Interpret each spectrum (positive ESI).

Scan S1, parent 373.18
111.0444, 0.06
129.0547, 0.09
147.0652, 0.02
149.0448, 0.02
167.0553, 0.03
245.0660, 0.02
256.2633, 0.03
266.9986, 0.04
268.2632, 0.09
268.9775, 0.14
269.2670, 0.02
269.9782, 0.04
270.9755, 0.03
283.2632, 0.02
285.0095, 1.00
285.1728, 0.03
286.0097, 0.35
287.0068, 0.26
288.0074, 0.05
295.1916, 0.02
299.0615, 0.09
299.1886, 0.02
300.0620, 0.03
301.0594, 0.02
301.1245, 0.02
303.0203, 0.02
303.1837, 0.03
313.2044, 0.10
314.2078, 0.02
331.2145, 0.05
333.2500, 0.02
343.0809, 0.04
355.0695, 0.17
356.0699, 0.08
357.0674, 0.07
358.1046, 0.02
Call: By mass alone: 129.0547 C6H9O3+, 111.0444 C6H7O2+. Eluted at 33.8 min.

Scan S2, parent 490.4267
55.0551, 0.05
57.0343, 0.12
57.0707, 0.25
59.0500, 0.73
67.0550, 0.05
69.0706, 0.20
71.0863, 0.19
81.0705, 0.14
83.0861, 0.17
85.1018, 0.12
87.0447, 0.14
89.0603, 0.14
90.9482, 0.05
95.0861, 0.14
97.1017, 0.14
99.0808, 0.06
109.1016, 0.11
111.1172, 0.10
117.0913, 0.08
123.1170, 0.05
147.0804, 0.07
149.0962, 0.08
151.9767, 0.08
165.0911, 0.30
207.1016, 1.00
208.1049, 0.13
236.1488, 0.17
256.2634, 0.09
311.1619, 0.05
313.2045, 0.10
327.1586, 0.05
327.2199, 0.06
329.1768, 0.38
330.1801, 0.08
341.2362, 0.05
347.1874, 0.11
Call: By mass alone: 123.1170 C9H15+, 117.0913 C6H13O2+, 111.1172 C8H15+, 109.1016 C8H13+, 99.0808 C6H11O+, 97.1017 C7H13+, 95.0861 C7H11+, 89.0603 C4H9O2+, 87.0447 C4H7O2+, 85.1018 C6H13+, 83.0861 C6H11+, 81.0705 C6H9+, 71.0863 C5H11+, 69.0706 C5H9+, 67.0550 C5H7+, 59.0500 C3H7O+, 57.0707 C4H9+, 57.0343 C3H5O+, 55.0551 C4H7+. Eluted at 33.8 min.

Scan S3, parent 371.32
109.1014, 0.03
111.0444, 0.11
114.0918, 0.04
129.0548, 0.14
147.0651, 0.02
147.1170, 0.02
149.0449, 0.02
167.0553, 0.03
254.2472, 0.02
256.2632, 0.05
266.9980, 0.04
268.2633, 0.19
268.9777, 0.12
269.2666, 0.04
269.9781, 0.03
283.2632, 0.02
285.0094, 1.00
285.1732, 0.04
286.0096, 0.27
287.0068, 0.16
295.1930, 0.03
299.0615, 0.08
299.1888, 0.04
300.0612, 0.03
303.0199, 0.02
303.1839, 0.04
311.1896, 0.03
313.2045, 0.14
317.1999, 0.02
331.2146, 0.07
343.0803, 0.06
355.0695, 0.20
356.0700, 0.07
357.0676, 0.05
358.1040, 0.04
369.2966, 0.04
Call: By mass alone: 129.0548 C6H9O3+, 111.0444 C6H7O2+. Eluted at 33.8 min.

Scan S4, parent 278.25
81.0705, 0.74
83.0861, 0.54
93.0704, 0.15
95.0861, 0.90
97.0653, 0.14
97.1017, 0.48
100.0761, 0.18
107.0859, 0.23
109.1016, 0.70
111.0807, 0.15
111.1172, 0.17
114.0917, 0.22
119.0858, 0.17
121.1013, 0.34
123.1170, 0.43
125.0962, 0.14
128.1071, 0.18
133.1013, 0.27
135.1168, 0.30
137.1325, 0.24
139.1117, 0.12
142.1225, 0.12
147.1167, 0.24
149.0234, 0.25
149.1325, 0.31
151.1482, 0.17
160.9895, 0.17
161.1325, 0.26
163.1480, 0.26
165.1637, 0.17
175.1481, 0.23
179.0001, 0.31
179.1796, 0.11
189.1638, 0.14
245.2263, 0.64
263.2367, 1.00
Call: By mass alone: 123.1170 C9H15+, 119.0858 C9H11+, 114.0917 C6H12NO+, 111.1172 C8H15+, 111.0807 C7H11O+, 109.1016 C8H13+, 107.0859 C8H11+, 100.0761 C5H10NO+, 97.1017 C7H13+, 97.0653 C6H9O+, 95.0861 C7H11+, 93.0704 C7H9+, 83.0861 C6H11+, 81.0705 C6H9+. Eluted at 33.8 min.

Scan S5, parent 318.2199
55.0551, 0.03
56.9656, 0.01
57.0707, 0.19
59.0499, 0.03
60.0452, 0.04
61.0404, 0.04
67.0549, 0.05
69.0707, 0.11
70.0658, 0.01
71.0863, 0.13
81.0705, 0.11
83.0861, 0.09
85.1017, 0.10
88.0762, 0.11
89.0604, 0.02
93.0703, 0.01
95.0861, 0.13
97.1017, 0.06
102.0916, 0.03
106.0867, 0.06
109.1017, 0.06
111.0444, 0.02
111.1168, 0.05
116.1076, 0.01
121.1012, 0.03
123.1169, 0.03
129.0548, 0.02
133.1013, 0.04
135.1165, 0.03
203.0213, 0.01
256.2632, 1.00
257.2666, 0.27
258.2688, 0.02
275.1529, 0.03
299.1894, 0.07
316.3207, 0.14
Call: By mass alone: 109.1017 C8H13+, 106.0867 C4H12NO2+, 97.1017 C7H13+, 95.0861 C7H11+, 88.0762 C4H10NO+, 85.1017 C6H13+, 83.0861 C6H11+, 81.0705 C6H9+, 71.0863 C5H11+, 69.0707 C5H9+, 67.0549 C5H7+, 57.0707 C4H9+. Eluted at 33.8 min.

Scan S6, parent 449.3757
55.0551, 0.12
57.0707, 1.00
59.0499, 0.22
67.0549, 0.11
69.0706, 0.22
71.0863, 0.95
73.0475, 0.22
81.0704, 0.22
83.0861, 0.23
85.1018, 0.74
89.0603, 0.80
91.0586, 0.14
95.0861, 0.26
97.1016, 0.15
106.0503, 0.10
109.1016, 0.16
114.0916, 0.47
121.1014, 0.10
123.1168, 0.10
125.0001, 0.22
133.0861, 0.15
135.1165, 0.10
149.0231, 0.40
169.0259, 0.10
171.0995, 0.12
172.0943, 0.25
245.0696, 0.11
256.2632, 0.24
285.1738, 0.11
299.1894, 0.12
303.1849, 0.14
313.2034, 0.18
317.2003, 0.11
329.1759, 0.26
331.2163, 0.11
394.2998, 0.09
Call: By mass alone: 123.1168 C9H15+, 121.1014 C9H13+, 114.0916 C6H12NO+, 109.1016 C8H13+, 106.0503 C3H8NO3+, 97.1016 C7H13+, 95.0861 C7H11+, 89.0603 C4H9O2+, 85.1018 C6H13+, 83.0861 C6H11+, 81.0704 C6H9+, 71.0863 C5H11+, 69.0706 C5H9+, 67.0549 C5H7+, 59.0499 C3H7O+, 57.0707 C4H9+. Commonly read as 89.0603 (polyethylene glycol unit), though other structures fit. Eluted at 33.8 min.

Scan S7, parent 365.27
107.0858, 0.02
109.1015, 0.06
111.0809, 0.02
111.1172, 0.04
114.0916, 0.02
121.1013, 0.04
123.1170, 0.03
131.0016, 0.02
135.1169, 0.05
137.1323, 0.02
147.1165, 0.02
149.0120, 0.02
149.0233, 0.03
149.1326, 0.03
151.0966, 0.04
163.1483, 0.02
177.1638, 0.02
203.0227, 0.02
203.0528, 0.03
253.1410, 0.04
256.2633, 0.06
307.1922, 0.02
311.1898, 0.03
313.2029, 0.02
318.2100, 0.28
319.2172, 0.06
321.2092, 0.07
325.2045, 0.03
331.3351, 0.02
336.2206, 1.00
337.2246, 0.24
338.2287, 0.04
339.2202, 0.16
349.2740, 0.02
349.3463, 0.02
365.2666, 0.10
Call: By mass alone: 135.1169 C10H15+, 109.1015 C8H13+. Eluted at 33.8 min.

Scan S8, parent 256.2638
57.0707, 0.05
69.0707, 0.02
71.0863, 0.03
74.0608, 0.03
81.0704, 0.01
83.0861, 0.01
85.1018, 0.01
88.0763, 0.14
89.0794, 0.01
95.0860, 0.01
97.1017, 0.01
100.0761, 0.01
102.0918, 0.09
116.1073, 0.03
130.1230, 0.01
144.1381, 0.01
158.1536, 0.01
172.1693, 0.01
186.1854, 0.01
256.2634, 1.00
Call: By mass alone: 130.1230 C7H16NO+, 116.1073 C6H14NO+, 102.0918 C5H12NO+, 100.0761 C5H10NO+, 97.1017 C7H13+, 88.0763 C4H10NO+, 85.1018 C6H13+, 83.0861 C6H11+, 74.0608 C3H8NO+, 71.0863 C5H11+, 69.0707 C5H9+. Eluted at 33.9 min.

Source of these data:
Sample origin: Theonella swinhoei
MS platform: Q Exactive
Preparation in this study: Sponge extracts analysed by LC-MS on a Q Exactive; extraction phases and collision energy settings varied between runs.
Study: Theonella swinhoei (white chemotype)
Accession: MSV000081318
